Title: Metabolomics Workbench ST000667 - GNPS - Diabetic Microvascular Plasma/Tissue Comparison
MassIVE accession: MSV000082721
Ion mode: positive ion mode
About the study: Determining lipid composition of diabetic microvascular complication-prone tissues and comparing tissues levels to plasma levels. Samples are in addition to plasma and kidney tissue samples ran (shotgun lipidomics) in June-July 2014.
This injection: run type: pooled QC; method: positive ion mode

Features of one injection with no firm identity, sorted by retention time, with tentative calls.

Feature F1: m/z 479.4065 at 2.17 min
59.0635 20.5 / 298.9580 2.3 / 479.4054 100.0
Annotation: Ion formula probably C25H55N2O6+. This ion alone may not settle the call.

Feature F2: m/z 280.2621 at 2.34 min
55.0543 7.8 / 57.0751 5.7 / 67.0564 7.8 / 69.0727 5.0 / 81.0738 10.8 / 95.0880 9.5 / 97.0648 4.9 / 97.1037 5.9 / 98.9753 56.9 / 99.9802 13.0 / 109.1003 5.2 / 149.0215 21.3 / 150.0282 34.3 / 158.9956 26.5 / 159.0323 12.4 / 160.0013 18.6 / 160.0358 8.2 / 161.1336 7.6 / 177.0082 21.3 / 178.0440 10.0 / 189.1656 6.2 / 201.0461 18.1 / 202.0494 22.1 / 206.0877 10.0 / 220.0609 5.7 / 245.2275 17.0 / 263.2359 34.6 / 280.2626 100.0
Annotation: Ion formula probably C18H34NO+. Some main peaks are unassigned, so the spectrum may be mixed.

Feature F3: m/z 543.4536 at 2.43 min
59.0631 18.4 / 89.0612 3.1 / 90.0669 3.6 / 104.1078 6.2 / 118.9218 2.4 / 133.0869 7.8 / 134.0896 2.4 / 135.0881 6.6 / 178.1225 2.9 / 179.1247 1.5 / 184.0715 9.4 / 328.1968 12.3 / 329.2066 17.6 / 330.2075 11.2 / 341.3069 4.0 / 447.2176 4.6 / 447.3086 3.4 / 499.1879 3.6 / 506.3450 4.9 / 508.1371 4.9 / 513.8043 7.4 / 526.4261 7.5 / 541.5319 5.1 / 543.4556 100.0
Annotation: Fragments with one fitting formula: 133.0869 C6H13O3+, 104.1078 C5H14NO+. Possible markers: 133.0869 (polyethylene glycol unit), 104.1078 (choline).

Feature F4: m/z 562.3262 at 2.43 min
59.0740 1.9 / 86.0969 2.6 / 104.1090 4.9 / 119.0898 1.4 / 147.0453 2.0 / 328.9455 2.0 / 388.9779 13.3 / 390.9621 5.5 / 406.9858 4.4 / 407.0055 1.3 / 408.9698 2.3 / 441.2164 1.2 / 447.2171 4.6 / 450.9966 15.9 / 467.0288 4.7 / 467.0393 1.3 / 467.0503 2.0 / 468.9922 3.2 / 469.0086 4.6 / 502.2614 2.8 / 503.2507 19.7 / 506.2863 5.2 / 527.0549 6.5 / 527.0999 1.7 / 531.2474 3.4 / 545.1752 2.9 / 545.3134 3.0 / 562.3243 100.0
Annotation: Ion formula probably C26H54KNO7P+. This ion alone may not settle the call.

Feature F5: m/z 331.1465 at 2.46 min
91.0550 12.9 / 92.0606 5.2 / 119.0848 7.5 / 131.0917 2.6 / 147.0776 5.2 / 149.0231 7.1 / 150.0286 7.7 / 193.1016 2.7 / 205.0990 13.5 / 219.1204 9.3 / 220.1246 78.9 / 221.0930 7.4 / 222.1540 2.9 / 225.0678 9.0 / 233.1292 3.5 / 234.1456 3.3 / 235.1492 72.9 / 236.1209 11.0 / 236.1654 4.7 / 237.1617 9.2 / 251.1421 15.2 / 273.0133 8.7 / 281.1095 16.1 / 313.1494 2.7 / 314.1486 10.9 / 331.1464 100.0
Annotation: Tentative formulas, best first: C18H23N2O2S+ (score 0.50, explains 73%). If right, neutral C18H22N2O2S, [M+H]+. Under C18H23N2O2S+: main product ions: 281.1095 C17H17N2S+, 251.1421 C18H19O+, 235.1492 C18H19+, 233.1292 C13H17N2O2+, 225.0678 C13H9N2O2+, 219.1204 C14H19S+, 205.0990 C11H13N2O2+, 119.0848 C9H11+, 91.0550 C7H7+.

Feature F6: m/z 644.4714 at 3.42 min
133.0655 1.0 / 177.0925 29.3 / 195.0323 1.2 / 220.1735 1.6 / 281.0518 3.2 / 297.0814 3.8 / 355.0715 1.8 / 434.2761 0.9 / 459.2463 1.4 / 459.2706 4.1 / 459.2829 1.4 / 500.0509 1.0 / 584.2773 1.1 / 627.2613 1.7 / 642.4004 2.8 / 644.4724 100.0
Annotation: Composition C35H66NO9+; not identified further. A better scan would help confirm this. (p = 0.93).
Annotated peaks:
  m/z 644.4724 C35H66NO9+ (precursor)
  m/z 177.0925 C11H13O2+

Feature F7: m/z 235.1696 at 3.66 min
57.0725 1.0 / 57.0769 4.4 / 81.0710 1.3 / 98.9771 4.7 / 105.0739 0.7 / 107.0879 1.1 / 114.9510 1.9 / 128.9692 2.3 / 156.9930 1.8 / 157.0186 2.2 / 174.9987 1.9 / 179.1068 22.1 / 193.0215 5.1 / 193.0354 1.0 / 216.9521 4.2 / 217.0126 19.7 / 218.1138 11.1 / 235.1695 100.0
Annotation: C15H23O2+; most likely C15H22O2 as [M+H]+. No structure assigned.

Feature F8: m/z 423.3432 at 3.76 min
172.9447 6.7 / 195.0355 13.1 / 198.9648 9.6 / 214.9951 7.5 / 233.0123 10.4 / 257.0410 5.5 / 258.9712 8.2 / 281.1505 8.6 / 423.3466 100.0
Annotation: Composition C24H48NaO4+; not identified further. This ion alone may not settle the call.

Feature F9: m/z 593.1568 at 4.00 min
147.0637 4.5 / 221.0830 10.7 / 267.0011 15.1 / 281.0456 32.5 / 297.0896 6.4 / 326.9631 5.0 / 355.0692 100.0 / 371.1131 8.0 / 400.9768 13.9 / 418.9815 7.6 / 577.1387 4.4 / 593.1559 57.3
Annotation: Likely siloxane background ion. (p = 0.95)

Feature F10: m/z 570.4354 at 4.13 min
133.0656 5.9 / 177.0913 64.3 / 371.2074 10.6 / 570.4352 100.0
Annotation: Tentative formulas, best first: C32H60NO7+ (score 0.33, explains 94%).

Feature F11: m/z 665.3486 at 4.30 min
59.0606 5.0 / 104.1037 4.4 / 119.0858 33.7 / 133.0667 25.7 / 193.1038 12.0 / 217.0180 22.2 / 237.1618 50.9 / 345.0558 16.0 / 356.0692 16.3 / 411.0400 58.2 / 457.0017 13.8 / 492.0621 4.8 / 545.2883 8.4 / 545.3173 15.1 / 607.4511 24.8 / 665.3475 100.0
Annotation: Fragments with one fitting formula: 119.0858 C9H11+, 59.0606 C2H7N2+.

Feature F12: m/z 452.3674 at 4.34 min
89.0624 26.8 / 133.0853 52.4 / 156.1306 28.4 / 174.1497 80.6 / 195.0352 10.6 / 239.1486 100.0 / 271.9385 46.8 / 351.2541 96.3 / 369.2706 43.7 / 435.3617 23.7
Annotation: Ion formula probably C25H51NNaO4+. This ion alone may not settle the call. (p = 0.73).
Annotated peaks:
  m/z 351.2541 C19H36NaO4+ (C6H15N lost)
  m/z 174.1497 C9H20NO2+

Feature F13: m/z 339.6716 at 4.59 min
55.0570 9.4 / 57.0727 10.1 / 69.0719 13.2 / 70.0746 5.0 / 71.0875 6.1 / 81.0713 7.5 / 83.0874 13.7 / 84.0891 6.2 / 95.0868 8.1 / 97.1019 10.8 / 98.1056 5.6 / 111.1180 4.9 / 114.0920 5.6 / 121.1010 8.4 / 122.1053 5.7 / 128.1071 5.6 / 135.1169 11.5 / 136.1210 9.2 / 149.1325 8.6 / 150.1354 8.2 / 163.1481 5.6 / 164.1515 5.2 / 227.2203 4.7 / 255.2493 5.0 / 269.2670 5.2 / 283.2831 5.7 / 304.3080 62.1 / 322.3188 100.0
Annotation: Fragments with one fitting formula: 135.1169 C10H15+, 121.1010 C9H13+, 97.1019 C7H13+, 95.0868 C7H11+, 81.0713 C6H9+.

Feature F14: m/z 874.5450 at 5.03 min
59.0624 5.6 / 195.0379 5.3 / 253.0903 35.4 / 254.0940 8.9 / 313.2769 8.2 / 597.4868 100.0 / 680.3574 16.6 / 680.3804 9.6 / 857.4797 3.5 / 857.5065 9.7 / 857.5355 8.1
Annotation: Composition C45H81NO13P+; not identified further. Class: Glycerophospholipids. A better scan would help confirm this. (p = 0.92).
Annotated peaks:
  m/z 680.3804 C32H59NO12P+ (C13H22O lost)
  m/z 680.3574 C32H57O13P+•
  m/z 253.0903 C19H11N+•

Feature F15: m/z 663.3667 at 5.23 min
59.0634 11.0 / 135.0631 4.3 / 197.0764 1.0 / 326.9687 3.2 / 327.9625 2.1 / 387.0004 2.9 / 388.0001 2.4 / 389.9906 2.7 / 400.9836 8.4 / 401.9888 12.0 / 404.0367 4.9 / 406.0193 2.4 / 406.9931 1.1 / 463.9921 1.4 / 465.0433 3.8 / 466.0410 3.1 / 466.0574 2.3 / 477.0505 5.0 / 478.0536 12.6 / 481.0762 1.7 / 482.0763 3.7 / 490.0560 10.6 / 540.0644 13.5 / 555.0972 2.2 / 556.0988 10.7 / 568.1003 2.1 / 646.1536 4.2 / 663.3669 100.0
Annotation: Ion formula probably C35H57N2O6P2+. This ion alone may not settle the call.

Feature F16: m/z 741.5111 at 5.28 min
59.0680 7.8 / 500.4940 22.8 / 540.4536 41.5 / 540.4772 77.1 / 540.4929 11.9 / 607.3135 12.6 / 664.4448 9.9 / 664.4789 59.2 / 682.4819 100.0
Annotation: Ion formula probably C38H75N2NaO8P+. This ion alone may not settle the call. (p = 0.89)

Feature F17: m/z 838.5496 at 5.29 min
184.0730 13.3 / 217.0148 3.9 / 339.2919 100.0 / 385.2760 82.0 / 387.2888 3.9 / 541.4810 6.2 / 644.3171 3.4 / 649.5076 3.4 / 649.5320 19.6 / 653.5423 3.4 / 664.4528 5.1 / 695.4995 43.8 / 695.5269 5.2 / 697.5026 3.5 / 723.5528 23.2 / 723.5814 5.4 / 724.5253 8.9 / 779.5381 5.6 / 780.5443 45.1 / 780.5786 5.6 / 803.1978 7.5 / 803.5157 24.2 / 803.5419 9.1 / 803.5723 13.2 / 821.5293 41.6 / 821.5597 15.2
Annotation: Losses from the precursor: NH3 to 821.5293, H2O + NH3 to 803.5157.

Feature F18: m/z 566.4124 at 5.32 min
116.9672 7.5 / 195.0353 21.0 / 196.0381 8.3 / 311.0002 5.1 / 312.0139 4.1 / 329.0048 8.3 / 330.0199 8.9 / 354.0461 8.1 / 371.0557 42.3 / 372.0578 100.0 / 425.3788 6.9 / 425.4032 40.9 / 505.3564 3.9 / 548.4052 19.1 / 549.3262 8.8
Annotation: Composition C29H61NO7P+; not identified further. Some main peaks are unassigned, so the spectrum may be mixed.

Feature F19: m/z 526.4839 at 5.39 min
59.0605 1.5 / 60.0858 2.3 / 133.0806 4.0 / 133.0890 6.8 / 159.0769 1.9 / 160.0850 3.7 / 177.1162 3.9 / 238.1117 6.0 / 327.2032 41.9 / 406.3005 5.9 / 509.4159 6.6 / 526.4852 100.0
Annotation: Ion formula probably C32H64NO4+. A better scan would help confirm this.
